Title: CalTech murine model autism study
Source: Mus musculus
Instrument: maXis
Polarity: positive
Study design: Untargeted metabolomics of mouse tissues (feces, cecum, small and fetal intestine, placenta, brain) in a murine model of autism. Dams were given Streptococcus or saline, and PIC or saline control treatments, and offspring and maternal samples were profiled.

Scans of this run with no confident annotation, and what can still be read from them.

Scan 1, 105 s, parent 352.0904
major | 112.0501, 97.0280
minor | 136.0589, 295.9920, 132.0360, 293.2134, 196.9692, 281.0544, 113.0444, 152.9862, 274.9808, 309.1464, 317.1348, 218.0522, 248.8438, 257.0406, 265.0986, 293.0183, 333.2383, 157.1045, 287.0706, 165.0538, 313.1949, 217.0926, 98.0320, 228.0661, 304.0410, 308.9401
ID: Formula candidates: C16H16F2N3O2S+ (score 0.89, explains 60%). Top candidate: [M+H]+ of C16H15F2N3O2S. If C16H16F2N3O2S+: peaks explained: 293.0183 C13H7F2N2O2S+, 218.0522 C11H6F2N3+, 165.0538 C7H11F2S+, 136.0589 C5H11FNS+, 132.0360 C4H4F2N3+, 97.0280 C5H5O2+.

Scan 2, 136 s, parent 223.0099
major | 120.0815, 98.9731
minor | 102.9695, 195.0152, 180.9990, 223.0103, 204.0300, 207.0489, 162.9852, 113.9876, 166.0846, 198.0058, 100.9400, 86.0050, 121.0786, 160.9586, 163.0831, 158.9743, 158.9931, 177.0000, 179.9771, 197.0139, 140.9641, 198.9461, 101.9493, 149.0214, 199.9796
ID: Mass differences fit CO to 195.0152, C2H2O to 180.9990.

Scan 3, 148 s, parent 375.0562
major | 136.0607 [C4H10NO4+], 375.0530 [C11H17N2NaO9P+ (precursor)]
minor | 97.0253 [C3H6NaO2+], 118.0621 [C6H9NNa+], 277.0797 [C11H14N2NaO5+ (H3PO4 lost)], 229.9858, 259.0746, 155.0738, 357.2193, 202.8906, 135.0148, 146.0153, 277.0452 [C10H14O7P+ (CH3N2NaO2 lost)], 201.9994, 276.0753, 250.0958, 301.1104, 373.2242, 258.0691, 327.9795, 337.1763, 98.9759, 308.0062, 347.0997, 238.8549, 275.0111, 371.1476
ID: Best ion formula, uncertain: C11H17N2NaO9P+. Another ion of the same compound would help confirm this. Confidence 0.59.

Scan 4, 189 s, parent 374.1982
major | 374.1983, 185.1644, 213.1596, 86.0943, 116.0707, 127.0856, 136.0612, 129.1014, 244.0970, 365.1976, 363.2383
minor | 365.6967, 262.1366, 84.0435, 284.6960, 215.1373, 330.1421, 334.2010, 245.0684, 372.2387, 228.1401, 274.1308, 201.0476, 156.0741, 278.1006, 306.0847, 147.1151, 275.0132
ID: Mass differences fit C6H10O4 to 228.1401. Low-mass fragments fit 116.0707 C5H10NO2+, 84.0435 C4H6NO+.

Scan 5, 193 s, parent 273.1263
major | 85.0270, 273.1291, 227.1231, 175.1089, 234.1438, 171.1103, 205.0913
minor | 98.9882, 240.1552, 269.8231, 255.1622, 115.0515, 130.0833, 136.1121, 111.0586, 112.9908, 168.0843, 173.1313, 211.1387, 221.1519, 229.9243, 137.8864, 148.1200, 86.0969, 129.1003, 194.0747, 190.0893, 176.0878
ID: Low-mass fragments fit 136.1121 C9H14N+, 86.0969 C5H12N+.

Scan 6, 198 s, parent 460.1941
major | 313.1398 [C15H17N6O2+], 460.1939 [C20H26N7O6+ (precursor)], 194.1033 [C8H12N5O+], 180.0860
minor | 314.1411, 313.1036, 153.0622, 166.0704 [C5H12NO5+], 458.1872, 457.2472, 165.0742, 179.0795, 377.2221, 346.1198, 404.1945, 230.1135, 211.1440, 312.0816, 330.1541, 331.1573, 181.0822, 297.1343, 452.8853, 125.0960, 150.0525, 157.1106, 417.9400, 426.1837
ID: Tentatively 5-methyltetrahydrofolic acid, CN1c2c(nc(N)[nH]c2=O)NCC1CNc1ccc(C(=O)NC(CCC(=O)O)C(=O)O)cc1 (C20H25N7O6, [M+H]+). Confidence 0.58.
Possible structures for C20H25N7O6 [M+H]+ (probability): 5-methyltetrahydrofolic acid, CN1c2c(nc(N)[nH]c2=O)NCC1CNc1ccc(C(=O)NC(CCC(=O)O)C(=O)O)cc1, p=0.58 | other, p=0.42

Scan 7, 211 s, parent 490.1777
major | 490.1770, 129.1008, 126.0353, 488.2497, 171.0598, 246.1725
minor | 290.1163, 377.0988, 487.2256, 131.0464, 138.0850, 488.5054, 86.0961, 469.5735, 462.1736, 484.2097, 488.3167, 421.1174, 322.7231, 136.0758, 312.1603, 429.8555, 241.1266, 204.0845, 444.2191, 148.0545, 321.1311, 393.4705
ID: Low-mass fragments fit 136.0758 C8H10NO+, 86.0961 C5H12N+.

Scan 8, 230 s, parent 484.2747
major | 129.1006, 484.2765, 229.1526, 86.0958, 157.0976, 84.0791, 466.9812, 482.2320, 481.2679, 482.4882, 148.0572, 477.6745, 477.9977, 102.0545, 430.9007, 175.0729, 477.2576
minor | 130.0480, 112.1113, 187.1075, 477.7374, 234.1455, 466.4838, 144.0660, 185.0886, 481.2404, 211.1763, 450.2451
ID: Low-mass fragments fit 112.1113 C7H14N+, 102.0545 C4H8NO2+, 86.0958 C5H12N+.
